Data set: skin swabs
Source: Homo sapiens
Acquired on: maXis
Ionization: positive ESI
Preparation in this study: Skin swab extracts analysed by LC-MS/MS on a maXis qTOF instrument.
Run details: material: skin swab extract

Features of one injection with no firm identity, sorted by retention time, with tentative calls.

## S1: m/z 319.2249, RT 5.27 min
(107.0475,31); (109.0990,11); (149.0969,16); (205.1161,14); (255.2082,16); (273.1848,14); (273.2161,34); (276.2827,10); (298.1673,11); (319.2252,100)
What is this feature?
Best ion formula, uncertain: C20H31O3+.

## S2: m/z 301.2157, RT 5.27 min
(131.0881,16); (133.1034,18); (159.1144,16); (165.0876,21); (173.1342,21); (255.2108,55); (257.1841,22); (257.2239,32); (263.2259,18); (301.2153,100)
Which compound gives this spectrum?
The ion is C20H29O2+.

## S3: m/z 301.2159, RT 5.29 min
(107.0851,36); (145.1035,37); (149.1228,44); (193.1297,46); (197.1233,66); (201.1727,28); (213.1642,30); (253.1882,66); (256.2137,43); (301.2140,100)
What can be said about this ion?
The ion is C20H29O2+. A better scan would help confirm this. Some main peaks are unassigned, so the spectrum may be mixed.

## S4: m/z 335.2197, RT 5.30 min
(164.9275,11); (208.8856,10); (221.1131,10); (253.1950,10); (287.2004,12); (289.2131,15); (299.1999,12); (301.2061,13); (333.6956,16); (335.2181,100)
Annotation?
Best ion formula, uncertain: C20H31O4+.

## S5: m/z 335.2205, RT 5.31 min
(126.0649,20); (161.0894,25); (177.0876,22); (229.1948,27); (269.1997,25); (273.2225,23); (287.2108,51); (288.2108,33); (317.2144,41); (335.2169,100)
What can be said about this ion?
Unassigned.

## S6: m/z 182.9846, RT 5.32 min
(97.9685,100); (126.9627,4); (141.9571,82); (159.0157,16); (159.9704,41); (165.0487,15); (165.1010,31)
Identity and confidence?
Likely iron adduct ion: FeC5H7N2O2+. A better scan would help confirm this.

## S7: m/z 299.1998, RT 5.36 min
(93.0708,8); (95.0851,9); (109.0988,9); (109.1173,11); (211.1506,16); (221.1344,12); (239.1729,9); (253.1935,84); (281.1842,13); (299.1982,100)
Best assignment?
Likely formula C20H26O2 ([M+H]+, ion C20H27O2+).
Assigned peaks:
  299.1982 C20H27O2+ (precursor)
  253.1935 C19H25+ (loss of CH2O2)
  221.1344 C17H17+ (loss of C3H10O2)
  95.0851 C7H11+
  93.0708 C7H9+

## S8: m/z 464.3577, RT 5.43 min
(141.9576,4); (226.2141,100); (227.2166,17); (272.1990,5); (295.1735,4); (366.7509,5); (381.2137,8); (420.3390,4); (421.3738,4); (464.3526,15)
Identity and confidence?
Best ion formula, uncertain: C24H50NO7+. A better scan would help confirm this.
Assigned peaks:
  464.3526 C24H50NO7+ (precursor)
  226.2141 C14H28NO+

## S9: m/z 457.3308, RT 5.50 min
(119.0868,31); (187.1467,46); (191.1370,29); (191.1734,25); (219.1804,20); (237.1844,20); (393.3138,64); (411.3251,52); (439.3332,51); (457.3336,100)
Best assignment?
Best ion formula, uncertain: C29H45O4+.

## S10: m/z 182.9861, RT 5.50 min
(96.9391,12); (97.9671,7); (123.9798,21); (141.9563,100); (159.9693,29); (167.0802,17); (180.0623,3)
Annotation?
Reads as inorganic or metal-containing ion. A better scan would help confirm this.

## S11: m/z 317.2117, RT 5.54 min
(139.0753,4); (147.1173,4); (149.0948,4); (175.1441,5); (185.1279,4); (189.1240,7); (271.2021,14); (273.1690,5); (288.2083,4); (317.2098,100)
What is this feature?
Best ion formula, uncertain: C20H29O3+.

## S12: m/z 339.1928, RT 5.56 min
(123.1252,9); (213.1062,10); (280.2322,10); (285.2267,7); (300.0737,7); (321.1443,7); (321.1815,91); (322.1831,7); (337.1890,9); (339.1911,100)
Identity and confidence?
Likely formula C20H28O3 ([M+Na]+, ion C20H28NaO3+). A better scan would help confirm this.
Assigned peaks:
  339.1911 C20H28NaO3+ (precursor)
  321.1815 C20H26NaO2+ (loss of H2O)
Chance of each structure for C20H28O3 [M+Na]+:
  CC(C)(O)c1ccc2c(c1)CCC1C(C)(C(=O)O)CCCC21C 0.16
  CC(C)c1ccc2c(c1)C(O)CC1C(C)(C(=O)O)CCCC21C 0.08
  none of these 0.76

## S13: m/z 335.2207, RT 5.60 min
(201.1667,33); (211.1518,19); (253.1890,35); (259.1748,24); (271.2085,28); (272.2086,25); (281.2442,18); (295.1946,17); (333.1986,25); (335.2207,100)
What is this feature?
Best ion formula, uncertain: C20H31O4+. Some main peaks are unassigned, so the spectrum may be mixed.

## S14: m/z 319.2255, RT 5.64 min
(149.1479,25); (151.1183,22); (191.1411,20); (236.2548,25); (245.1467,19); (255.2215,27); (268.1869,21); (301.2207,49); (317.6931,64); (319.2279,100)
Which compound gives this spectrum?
Best ion formula, uncertain: C20H31O3+. A better scan would help confirm this. Some main peaks are unassigned, so the spectrum may be mixed.

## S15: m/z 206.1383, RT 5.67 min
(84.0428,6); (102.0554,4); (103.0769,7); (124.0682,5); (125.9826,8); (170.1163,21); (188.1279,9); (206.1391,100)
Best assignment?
[M+H]+ of C9H19NO4; a weak lead is Dexpanthenol, CC(C)(CO)C(O)C(=O)NCCCO or something close to it.
Assigned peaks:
  206.1391 C9H20NO4+ (precursor)
  188.1279 C9H18NO3+ (loss of H2O)
  170.1163 C9H16NO2+ (loss of 2 H2O)
  103.0769 C5H11O2+
  102.0554 C4H8NO2+
  84.0428 C4H6NO+
Chance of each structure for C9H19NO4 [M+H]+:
  Dexpanthenol, CC(C)(CO)C(O)C(=O)NCCCO 0.21
  none of these 0.79

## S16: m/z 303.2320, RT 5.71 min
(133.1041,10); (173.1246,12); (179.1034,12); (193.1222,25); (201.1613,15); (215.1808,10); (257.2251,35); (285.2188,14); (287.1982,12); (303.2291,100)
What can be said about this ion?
The ion is C20H31O2+.

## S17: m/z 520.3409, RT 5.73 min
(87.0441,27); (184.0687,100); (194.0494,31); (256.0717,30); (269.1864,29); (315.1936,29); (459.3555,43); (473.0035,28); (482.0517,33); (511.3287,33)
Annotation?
The ion is C26H51NO7P+. A better scan would help confirm this.

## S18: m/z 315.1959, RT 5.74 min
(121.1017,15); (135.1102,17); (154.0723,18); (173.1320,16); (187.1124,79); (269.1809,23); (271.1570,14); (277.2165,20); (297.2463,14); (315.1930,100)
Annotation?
Best ion formula, uncertain: C20H27O3+.

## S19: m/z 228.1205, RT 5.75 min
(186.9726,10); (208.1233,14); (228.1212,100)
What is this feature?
Best ion formula, uncertain: C9H19NNaO4+. Another ion of the same compound would help confirm this.

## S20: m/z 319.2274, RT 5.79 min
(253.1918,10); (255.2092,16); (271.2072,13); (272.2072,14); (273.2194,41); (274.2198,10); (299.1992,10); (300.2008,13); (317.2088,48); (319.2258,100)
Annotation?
The ion is C20H31O3+.

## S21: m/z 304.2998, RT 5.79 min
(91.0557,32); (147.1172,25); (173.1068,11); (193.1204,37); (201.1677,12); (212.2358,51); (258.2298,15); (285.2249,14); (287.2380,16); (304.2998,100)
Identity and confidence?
The ion is C21H38N+.

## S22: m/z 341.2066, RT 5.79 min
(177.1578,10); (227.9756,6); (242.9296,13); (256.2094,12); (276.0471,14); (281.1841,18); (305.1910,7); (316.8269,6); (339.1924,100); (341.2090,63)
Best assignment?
The ion is C20H30NaO3+. Another ion of the same compound would help confirm this.

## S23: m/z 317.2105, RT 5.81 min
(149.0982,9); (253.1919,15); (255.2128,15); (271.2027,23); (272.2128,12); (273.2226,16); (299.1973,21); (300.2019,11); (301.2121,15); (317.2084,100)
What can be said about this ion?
The ion is C20H29O3+.

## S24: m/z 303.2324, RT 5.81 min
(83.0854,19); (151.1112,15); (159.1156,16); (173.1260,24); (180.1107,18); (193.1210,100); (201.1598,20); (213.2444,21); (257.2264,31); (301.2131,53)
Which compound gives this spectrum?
Best ion formula, uncertain: C20H31O2+.

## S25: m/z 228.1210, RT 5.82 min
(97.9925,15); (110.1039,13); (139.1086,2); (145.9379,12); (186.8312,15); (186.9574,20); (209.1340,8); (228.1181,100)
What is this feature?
Best ion formula, uncertain: C9H19NNaO4+. Another ion of the same compound would help confirm this.

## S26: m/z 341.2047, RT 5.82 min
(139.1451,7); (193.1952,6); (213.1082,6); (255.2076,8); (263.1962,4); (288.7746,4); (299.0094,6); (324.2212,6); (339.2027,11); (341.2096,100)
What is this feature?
Best ion formula, uncertain: C20H30NaO3+. A better scan would help confirm this.

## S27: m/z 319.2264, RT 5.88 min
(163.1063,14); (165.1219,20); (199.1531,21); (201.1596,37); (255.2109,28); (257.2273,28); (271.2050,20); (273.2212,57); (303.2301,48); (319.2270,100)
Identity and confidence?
Likely formula C20H30O3 ([M+H]+, ion C20H31O3+).

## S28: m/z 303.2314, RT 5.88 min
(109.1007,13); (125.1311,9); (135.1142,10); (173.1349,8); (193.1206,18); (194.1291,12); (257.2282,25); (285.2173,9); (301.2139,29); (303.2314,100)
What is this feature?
The ion is C20H31O2+.

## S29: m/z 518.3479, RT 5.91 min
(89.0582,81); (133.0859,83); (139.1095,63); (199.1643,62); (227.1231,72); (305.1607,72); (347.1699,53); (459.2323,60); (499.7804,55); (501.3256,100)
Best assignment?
Best ion formula, uncertain: C30H48NO6+. Another ion of the same compound would help confirm this.

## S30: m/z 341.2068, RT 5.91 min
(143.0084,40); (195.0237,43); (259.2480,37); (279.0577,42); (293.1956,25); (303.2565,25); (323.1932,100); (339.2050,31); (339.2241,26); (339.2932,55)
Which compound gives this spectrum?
Best ion formula, uncertain: C20H30NaO3+. A better scan would help confirm this. Some main peaks are unassigned, so the spectrum may be mixed.

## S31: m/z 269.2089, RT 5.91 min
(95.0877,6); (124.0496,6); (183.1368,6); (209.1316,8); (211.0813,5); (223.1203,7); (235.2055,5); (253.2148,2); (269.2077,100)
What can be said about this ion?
Best ion formula, uncertain: C16H29O3+. A better scan would help confirm this.

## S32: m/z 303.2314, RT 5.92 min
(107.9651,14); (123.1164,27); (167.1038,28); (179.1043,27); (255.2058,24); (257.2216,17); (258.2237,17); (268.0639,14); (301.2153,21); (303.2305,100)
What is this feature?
Best ion formula, uncertain: C20H31O2+.

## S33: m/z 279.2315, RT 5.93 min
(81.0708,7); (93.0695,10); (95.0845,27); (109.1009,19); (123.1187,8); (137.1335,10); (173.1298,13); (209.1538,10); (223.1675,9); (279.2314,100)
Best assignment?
The ion is C18H31O2+.
Assigned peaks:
  279.2314 C18H31O2+ (precursor)
  223.1675 C14H23O2+ (loss of C4H8)
  209.1538 C13H21O2+ (loss of C5H10)
  137.1335 C10H17+
  109.1009 C8H13+
  95.0845 C7H11+
  93.0695 C7H9+
  81.0708 C6H9+

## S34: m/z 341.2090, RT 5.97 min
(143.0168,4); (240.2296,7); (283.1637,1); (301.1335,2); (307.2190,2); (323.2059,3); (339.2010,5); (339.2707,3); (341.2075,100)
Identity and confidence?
Best ion formula, uncertain: C20H30NaO3+. Another ion of the same compound would help confirm this.
